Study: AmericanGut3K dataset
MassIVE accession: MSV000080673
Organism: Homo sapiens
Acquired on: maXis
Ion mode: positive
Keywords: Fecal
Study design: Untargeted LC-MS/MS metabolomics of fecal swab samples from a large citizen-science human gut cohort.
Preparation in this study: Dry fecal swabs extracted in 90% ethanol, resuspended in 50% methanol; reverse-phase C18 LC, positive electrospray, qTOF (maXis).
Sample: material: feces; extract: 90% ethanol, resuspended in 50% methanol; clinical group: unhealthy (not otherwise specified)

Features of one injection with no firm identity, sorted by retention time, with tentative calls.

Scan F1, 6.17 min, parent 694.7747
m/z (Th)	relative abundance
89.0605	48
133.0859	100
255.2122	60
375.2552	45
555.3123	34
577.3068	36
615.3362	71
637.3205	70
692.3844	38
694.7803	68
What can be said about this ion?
Low-mass fragments fit 89.0605 C4H9O2+. Possible markers: 89.0605 (polyethylene glycol unit).

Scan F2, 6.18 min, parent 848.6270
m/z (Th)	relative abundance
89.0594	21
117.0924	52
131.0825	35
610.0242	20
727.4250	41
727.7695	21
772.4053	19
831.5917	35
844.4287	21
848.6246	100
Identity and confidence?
Ion formula probably C42H90NO15+. This scan alone may not settle the call. Some main peaks are unassigned, so the spectrum may be mixed.

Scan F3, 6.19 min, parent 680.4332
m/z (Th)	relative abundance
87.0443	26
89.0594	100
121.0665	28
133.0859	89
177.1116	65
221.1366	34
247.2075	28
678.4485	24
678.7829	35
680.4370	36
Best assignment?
Low-mass fragments fit 89.0594 C4H9O2+, 87.0443 C4H7O2+. Possible markers: 89.0594 (polyethylene glycol unit).

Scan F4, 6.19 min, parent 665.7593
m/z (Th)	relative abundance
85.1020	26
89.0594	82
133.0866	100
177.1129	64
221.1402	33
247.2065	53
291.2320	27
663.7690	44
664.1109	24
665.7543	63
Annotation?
Low-mass fragments fit 89.0594 C4H9O2+, 85.1020 C6H13+. Possible markers: 89.0594 (polyethylene glycol unit).

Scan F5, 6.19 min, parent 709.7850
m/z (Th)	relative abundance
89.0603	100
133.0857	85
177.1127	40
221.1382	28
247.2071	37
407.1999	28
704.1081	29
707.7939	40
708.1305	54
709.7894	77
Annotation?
Low-mass fragments fit 89.0603 C4H9O2+. Possible markers: 89.0603 (polyethylene glycol unit).

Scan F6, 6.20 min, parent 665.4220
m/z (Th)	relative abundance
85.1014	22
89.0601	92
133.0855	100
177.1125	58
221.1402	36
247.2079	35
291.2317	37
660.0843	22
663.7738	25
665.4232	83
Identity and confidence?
Low-mass fragments fit 89.0601 C4H9O2+, 85.1014 C6H13+. Possible markers: 89.0601 (polyethylene glycol unit).

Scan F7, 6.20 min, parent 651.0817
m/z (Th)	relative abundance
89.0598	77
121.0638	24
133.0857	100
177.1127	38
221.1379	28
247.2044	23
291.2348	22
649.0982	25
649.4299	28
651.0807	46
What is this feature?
Low-mass fragments fit 89.0598 C4H9O2+. Possible markers: 89.0598 (polyethylene glycol unit).

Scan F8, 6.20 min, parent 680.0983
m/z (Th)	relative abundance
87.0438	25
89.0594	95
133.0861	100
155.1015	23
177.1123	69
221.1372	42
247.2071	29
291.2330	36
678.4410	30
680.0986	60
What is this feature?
Low-mass fragments fit 89.0594 C4H9O2+, 87.0438 C4H7O2+. Possible markers: 89.0594 (polyethylene glycol unit).

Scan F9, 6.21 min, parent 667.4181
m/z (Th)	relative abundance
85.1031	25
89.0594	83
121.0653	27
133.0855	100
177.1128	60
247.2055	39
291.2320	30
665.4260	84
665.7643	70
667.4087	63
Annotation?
Low-mass fragments fit 121.0653 C8H9O+, 89.0594 C4H9O2+. Possible markers: 89.0594 (polyethylene glycol unit).

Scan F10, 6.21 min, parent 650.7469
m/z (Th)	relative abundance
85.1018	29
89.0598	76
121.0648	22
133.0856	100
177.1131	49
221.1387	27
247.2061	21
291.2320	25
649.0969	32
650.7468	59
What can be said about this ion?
Low-mass fragments fit 121.0648 C8H9O+, 89.0598 C4H9O2+, 85.1018 C6H13+. Possible markers: 89.0598 (polyethylene glycol unit).

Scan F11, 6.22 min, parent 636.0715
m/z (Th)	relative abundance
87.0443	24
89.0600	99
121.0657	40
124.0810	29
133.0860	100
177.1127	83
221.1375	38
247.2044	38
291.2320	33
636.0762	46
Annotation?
Low-mass fragments fit 89.0600 C4H9O2+, 87.0443 C4H7O2+. Possible markers: 89.0600 (polyethylene glycol unit).

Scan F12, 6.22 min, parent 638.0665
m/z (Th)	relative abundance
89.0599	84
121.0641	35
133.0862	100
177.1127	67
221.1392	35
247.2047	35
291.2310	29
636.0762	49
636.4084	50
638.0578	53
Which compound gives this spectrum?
Low-mass fragments fit 89.0599 C4H9O2+. Possible markers: 89.0599 (polyethylene glycol unit).

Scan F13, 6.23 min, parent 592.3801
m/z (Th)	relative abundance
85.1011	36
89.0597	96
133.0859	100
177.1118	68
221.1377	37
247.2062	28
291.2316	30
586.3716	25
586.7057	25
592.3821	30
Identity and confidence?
Low-mass fragments fit 89.0597 C4H9O2+, 85.1011 C6H13+. Possible markers: 89.0597 (polyethylene glycol unit).

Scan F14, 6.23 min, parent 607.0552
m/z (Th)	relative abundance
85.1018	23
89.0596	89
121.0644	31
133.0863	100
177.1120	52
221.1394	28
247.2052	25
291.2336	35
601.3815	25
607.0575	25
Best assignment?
Low-mass fragments fit 89.0596 C4H9O2+, 85.1018 C6H13+. Possible markers: 89.0596 (polyethylene glycol unit).

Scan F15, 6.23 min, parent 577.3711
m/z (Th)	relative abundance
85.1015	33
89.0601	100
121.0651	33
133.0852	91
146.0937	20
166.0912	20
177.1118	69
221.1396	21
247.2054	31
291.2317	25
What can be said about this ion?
Ion formula probably C31H54NaO8+. Another ion of the same compound would help confirm this. Estimated probability 0.53.
Peaks:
  85.1015 C6H13+
  121.0651 C8H9O+
  247.2054 C17H27O+
  291.2317 C19H31O2+
